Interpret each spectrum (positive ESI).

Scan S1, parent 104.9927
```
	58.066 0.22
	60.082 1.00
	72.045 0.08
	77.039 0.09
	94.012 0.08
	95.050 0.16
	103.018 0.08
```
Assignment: Not annotated.

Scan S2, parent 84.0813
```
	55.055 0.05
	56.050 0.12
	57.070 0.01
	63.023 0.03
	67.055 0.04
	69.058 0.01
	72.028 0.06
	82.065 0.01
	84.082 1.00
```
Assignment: Losses from the precursor: NH3 to 67.055, C2H4 to 56.050. Small ions: 82.065 C5H8N+, 67.055 C5H7+, 57.070 C4H9+, 56.050 C3H6N+, 55.055 C4H7+.

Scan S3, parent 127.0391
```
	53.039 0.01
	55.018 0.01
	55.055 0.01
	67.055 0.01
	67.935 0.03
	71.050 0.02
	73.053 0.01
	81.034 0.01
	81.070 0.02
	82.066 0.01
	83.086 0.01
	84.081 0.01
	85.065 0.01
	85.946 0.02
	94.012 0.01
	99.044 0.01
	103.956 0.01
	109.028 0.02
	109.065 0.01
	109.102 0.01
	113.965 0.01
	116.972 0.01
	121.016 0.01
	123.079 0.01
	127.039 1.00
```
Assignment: Losses from the precursor: H2O to 109.028, CO to 99.044, CH2O2 to 81.034, C2H2O3 to 53.039. Small ions: 99.044 C5H7O2+, 67.055 C5H7+, 55.055 C4H7+, 55.018 C3H3O+.

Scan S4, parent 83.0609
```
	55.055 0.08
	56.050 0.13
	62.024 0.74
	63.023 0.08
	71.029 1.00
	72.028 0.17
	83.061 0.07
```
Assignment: Losses from the precursor: HCN to 56.050. Small ions: 56.050 C3H6N+, 55.055 C4H7+.

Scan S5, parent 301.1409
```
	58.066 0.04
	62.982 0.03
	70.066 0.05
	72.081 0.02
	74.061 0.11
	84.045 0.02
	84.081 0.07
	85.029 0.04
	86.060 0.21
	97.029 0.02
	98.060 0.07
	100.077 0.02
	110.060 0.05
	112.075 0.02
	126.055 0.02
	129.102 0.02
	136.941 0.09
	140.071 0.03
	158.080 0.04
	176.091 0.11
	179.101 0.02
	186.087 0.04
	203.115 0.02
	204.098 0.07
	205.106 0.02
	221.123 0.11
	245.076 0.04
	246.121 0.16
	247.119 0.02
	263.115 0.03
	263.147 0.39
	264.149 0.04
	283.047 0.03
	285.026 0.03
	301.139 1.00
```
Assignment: Small ions: 140.071 C7H10NO2+, 98.060 C5H8NO+, 86.060 C4H8NO+, 85.029 C4H5O2+, 84.081 C5H10N+, 74.061 C3H8NO+, 72.081 C4H10N+, 70.066 C4H8N+. Commonly read as 84.081 (lysine or pipecolate immonium), though other structures fit.

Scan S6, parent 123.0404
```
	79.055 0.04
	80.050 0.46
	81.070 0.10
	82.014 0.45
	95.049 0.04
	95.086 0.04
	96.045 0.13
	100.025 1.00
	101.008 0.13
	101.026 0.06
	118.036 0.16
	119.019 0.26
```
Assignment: Likely magnesium adduct ion: MgC4H7N2O+.

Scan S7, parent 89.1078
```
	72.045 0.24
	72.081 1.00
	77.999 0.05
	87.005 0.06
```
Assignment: Losses from the precursor: NH3 to 72.081. Small ions: 72.081 C4H10N+.

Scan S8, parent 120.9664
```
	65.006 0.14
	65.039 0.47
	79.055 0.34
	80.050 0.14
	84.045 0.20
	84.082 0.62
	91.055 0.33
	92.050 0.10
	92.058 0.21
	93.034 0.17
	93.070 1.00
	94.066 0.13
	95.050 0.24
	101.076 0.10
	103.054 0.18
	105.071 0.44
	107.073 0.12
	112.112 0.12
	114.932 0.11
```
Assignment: Unknown.

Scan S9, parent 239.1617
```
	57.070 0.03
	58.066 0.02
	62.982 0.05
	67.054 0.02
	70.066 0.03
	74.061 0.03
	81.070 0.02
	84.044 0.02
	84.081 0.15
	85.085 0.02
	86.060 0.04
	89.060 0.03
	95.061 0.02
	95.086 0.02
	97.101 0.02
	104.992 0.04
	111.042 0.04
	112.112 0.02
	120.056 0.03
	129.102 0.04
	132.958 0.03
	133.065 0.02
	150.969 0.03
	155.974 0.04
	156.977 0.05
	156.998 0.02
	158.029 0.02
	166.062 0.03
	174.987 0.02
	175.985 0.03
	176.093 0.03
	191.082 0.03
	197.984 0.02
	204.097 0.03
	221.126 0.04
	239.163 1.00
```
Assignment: Small ions: 120.056 C6H6N3+, 97.101 C7H13+, 89.060 C4H9O2+, 74.061 C3H8NO+, 57.070 C4H9+. Commonly read as 89.060 (polyethylene glycol unit), though other structures fit.

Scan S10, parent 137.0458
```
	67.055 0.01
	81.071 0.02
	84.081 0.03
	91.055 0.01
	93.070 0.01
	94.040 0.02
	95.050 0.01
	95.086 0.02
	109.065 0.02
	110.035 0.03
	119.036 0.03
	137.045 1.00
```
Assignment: The ion is C5H5N4O+. A better scan would help confirm this.

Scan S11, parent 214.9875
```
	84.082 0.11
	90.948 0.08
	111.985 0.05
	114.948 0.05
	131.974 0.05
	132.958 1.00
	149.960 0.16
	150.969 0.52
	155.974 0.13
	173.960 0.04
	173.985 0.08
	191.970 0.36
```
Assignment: Reads as inorganic or metal-containing ion.

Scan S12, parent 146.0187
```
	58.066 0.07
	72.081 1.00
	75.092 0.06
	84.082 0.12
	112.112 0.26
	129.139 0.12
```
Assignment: No annotation.

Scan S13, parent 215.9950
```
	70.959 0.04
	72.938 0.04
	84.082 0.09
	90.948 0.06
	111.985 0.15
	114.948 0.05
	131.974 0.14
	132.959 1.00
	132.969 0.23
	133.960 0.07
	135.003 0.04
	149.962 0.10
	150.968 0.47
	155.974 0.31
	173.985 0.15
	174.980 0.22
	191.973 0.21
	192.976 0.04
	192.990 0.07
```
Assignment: Reads as inorganic or metal-containing ion.

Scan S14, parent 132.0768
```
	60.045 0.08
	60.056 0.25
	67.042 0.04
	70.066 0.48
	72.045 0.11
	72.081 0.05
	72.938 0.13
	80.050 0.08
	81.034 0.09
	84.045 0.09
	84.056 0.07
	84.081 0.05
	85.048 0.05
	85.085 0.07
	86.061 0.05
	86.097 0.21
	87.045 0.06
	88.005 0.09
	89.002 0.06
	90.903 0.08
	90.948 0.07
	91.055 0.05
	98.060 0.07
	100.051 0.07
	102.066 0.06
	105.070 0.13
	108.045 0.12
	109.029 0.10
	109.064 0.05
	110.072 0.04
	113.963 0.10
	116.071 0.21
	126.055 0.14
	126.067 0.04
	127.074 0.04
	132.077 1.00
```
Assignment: The ion is C4H10N3O2+. A better scan would help confirm this.

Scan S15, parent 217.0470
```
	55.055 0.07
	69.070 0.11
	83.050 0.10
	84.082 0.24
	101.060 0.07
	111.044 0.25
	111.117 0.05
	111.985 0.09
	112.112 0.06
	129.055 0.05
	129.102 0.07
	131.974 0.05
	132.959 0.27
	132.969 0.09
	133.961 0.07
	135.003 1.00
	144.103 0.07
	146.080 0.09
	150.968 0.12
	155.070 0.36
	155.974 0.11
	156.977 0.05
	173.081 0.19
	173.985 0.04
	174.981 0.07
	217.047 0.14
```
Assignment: Small ions: 111.044 C6H7O2+, 83.050 C5H7O+, 55.055 C4H7+.

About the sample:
Source given for the study: Rattus norvegicus
Mass spectrometer: Thermo Q Exactive HF-X Orbitrap
Method: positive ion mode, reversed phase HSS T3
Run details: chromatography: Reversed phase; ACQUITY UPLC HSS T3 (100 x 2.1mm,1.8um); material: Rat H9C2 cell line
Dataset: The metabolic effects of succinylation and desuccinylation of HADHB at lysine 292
